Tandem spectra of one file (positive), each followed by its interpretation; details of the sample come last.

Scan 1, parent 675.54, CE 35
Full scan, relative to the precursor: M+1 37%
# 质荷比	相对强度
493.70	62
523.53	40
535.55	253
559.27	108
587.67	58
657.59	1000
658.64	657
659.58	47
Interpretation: Reads as inorganic or metal-containing ion. (p = 0.65). Retention 97.5 min.

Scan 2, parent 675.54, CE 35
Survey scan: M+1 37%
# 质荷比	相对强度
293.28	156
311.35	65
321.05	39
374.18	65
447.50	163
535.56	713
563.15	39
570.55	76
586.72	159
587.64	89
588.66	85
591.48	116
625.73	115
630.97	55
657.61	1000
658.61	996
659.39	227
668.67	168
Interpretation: Reads as inorganic or metal-containing ion. (p = 0.65). Retention 97.5 min.

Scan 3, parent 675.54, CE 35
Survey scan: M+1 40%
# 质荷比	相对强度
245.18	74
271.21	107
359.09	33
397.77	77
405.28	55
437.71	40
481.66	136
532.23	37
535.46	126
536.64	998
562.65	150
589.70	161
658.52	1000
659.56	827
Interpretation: Reads as inorganic or metal-containing ion. (p = 0.65). Retention 97.6 min.

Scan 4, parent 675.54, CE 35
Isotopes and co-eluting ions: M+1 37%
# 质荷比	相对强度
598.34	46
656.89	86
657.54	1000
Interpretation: Reads as inorganic or metal-containing ion. (p = 0.65). Retention 97.7 min.

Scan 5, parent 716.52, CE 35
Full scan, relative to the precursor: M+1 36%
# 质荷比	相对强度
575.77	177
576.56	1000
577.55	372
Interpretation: Best ion formula, uncertain: C39H75NO8P+. This scan alone may not settle the call. (p = 0.70). Retention 97.8 min.

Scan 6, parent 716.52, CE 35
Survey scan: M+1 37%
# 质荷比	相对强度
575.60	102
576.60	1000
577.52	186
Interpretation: Best ion formula, uncertain: C39H75NO8P+. This scan alone may not settle the call. Retention 97.8 min.

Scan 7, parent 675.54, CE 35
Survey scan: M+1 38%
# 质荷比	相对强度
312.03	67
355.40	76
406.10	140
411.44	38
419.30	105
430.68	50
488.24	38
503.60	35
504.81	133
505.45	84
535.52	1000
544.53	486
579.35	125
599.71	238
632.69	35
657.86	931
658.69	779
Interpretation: Reads as inorganic or metal-containing ion. (p = 0.65). Retention 97.9 min.

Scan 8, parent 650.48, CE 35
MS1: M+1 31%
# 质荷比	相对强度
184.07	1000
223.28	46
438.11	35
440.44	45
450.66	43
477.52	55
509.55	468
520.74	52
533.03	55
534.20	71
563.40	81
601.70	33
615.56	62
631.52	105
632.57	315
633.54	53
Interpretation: Probably PC 26:0, C34H68NO8P, as [M+H]+. (p = 0.74). Retention 98.0 min.

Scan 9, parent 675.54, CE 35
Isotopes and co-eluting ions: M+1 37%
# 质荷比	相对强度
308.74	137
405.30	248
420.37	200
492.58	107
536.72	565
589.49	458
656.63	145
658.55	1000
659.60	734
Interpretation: Reads as inorganic or metal-containing ion. (p = 0.65). Retention 98.0 min.

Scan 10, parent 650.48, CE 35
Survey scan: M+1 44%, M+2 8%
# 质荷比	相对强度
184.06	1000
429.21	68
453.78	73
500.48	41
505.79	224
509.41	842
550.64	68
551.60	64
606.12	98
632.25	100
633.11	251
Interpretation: Best ion formula, uncertain: C34H69NO8P+. This scan alone may not settle the call. Retention 98.0 min.

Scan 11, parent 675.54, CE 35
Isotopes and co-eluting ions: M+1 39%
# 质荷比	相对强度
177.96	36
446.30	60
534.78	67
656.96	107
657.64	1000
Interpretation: Reads as inorganic or metal-containing ion. (p = 0.65). Retention 98.0 min.

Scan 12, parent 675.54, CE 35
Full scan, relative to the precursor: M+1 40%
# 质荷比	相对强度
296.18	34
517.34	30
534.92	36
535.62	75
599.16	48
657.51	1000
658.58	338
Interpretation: Reads as inorganic or metal-containing ion. (p = 0.65). Retention 98.2 min.

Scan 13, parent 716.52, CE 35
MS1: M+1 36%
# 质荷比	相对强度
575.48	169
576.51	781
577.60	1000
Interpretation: Best ion formula, uncertain: C39H75NO8P+. Retention 98.3 min.

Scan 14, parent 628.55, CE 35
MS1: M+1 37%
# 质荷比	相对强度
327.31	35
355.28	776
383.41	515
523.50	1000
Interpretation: Best ion formula, uncertain: C37H74NO6+. (p = 0.69). Retention 98.3 min.

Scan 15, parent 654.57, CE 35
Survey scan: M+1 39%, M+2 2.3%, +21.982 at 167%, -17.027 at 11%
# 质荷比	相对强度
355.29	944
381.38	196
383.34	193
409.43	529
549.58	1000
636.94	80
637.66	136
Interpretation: Best ion formula, uncertain: C39H76NO6+. (p = 0.67). Retention 98.3 min.

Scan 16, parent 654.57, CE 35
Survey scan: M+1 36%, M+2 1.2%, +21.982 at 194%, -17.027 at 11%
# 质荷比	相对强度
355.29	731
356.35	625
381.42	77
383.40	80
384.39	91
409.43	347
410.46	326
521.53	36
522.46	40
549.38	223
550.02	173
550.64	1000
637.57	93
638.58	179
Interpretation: Best ion formula, uncertain: C39H76NO6+. Retention 98.3 min.

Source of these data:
Listed for the study as a whole: food metagenome, blank sample
MS platform: LTQ-FT (Thermo Fisher Scientific)
Sample: organism: food metagenome; food: Cheeses (processed)
Data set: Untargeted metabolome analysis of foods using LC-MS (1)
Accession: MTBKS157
